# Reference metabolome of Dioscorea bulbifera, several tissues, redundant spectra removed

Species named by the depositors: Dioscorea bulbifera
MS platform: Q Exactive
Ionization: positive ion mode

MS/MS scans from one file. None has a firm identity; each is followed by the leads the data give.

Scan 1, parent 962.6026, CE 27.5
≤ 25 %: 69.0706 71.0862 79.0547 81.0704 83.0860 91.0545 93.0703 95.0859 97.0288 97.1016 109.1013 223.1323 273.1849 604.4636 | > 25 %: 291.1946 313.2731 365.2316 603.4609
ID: Tentative composition C49H88NO17+. Estimated probability 0.56.
Fragment ions: m/z 69.0706 C5H9+ | m/z 71.0862 C5H11+ | m/z 79.0547 C6H7+ | m/z 81.0704 C6H9+ | m/z 83.0860 C6H11+ | m/z 91.0545 C7H7+ | m/z 93.0703 C7H9+ | m/z 95.0859 C7H11+ | m/z 97.0288 C5H5O2+ | m/z 97.1016 C7H13+ | m/z 109.1013 C8H13+ | m/z 223.1323 C13H19O3+ | m/z 273.1849 C18H25O2+ | m/z 291.1946 C18H27O3+ | m/z 313.2731 C19H37O3+ | m/z 365.2316 C21H33O5+ | m/z 603.4609 C37H63O6+

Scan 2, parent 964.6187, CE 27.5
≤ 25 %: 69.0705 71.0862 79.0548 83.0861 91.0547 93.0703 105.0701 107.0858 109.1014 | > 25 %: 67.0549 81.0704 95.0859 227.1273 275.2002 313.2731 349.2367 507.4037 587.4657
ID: By mass alone: 109.1014 C8H13+, 107.0858 C8H11+, 105.0701 C8H9+, 95.0859 C7H11+, 93.0703 C7H9+, 91.0547 C7H7+, 83.0861 C6H11+, 81.0704 C6H9+, 79.0548 C6H7+. Commonly read as 91.0547 (benzyl or tropylium), though other structures fit.

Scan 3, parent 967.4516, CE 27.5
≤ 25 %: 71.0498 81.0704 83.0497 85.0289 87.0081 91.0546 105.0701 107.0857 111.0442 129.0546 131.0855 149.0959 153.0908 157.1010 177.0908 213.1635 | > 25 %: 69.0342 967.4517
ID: By mass alone: 157.1010 C12H13+, 149.0959 C10H13O+, 131.0855 C10H11+, 129.0546 C6H9O3+, 111.0442 C6H7O2+, 107.0857 C8H11+, 105.0701 C8H9+, 91.0546 C7H7+, 87.0081 C3H3O3+, 85.0289 C4H5O2+, 83.0497 C5H7O+, 81.0704 C6H9+, 71.0498 C4H7O+. Commonly read as 91.0546 (benzyl or tropylium), though other structures fit.

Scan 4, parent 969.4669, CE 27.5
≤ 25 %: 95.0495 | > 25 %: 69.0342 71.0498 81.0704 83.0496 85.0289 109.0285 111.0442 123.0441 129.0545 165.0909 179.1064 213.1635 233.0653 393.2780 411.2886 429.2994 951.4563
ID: C48H73O20+; most likely C48H72O20 as [M+H]+. No structure assigned. Class: Steroids and steroid derivatives. Estimated probability 0.79.
Fragment ions: m/z 69.0342 C4H5O+ | m/z 71.0498 C4H7O+ | m/z 81.0704 C6H9+ | m/z 83.0496 C5H7O+ | m/z 85.0289 C4H5O2+ | m/z 95.0495 C6H7O+ | m/z 109.0285 C6H5O2+ | m/z 111.0442 C6H7O2+ | m/z 123.0441 C7H7O2+ | m/z 129.0545 C6H9O3+ | m/z 165.0909 C10H13O2+ | m/z 179.1064 C11H15O2+ | m/z 213.1635 C16H21+ | m/z 233.0653 C9H13O7+ | m/z 393.2780 C27H37O2+ | m/z 411.2886 C27H39O3+ | m/z 429.2994 C27H41O4+ | m/z 951.4563 C48H71O19+ (H2O lost)

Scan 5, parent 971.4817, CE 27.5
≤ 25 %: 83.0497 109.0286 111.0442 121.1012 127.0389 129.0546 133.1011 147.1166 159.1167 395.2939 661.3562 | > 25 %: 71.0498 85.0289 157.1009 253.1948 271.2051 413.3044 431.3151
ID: C48H75O20+; most likely C48H74O20 as [M+H]+. No structure assigned. Class: Steroids and steroid derivatives. Estimated probability 0.88.
Fragment ions: m/z 71.0498 C4H7O+ | m/z 83.0497 C5H7O+ | m/z 85.0289 C4H5O2+ | m/z 109.0286 C6H5O2+ | m/z 111.0442 C6H7O2+ | m/z 121.1012 C9H13+ | m/z 127.0389 C6H7O3+ | m/z 129.0546 C6H9O3+ | m/z 133.1011 C10H13+ | m/z 147.1166 C11H15+ | m/z 157.1009 C12H13+ | m/z 159.1167 C12H15+ | m/z 253.1948 C19H25+ | m/z 271.2051 C19H27O+ | m/z 395.2939 C27H39O2+ | m/z 413.3044 C27H41O3+ | m/z 431.3151 C27H43O4+ | m/z 661.3562 C36H53O11+

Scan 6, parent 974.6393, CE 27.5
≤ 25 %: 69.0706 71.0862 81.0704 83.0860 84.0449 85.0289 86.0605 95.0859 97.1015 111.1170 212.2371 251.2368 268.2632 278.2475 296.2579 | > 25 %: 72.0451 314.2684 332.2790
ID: By mass alone: 97.1015 C7H13+, 95.0859 C7H11+, 85.0289 C4H5O2+, 84.0449 C4H6NO+, 83.0860 C6H11+, 81.0704 C6H9+.

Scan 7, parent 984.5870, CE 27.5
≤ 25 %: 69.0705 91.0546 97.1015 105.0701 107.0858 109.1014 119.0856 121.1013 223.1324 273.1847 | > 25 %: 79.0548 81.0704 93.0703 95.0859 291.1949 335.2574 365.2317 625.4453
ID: By mass alone: 121.1013 C9H13+, 119.0856 C9H11+, 109.1014 C8H13+, 107.0858 C8H11+, 105.0701 C8H9+, 97.1015 C7H13+, 95.0859 C7H11+, 93.0703 C7H9+, 91.0546 C7H7+, 81.0704 C6H9+, 79.0548 C6H7+. Commonly read as 91.0546 (benzyl or tropylium), though other structures fit.

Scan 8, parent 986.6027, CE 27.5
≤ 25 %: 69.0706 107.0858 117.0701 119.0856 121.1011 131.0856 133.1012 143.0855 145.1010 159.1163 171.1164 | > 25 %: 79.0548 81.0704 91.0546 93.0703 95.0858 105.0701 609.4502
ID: By mass alone: 171.1164 C13H15+, 159.1163 C12H15+, 145.1010 C11H13+, 143.0855 C11H11+, 133.1012 C10H13+, 131.0856 C10H11+, 121.1011 C9H13+, 119.0856 C9H11+, 117.0701 C9H9+, 107.0858 C8H11+, 105.0701 C8H9+, 95.0858 C7H11+, 93.0703 C7H9+, 91.0546 C7H7+, 81.0704 C6H9+, 79.0548 C6H7+. Commonly read as 91.0546 (benzyl or tropylium), though other structures fit.

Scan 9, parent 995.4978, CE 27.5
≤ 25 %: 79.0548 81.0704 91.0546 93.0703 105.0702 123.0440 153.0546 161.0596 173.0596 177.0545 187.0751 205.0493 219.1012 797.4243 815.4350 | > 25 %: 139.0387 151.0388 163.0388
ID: Precursor loses C6H12O6 to 815.4350. By mass alone: 153.0546 C8H9O3+, 139.0387 C7H7O3+, 123.0440 C7H7O2+, 105.0702 C8H9+, 93.0703 C7H9+, 91.0546 C7H7+, 81.0704 C6H9+, 79.0548 C6H7+.

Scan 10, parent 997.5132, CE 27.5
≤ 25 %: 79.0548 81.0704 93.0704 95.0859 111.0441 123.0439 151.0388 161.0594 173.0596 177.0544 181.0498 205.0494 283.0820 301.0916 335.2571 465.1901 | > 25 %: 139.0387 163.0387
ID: By mass alone: 139.0387 C7H7O3+, 123.0439 C7H7O2+, 111.0441 C6H7O2+, 95.0859 C7H11+, 93.0704 C7H9+, 81.0704 C6H9+, 79.0548 C6H7+.
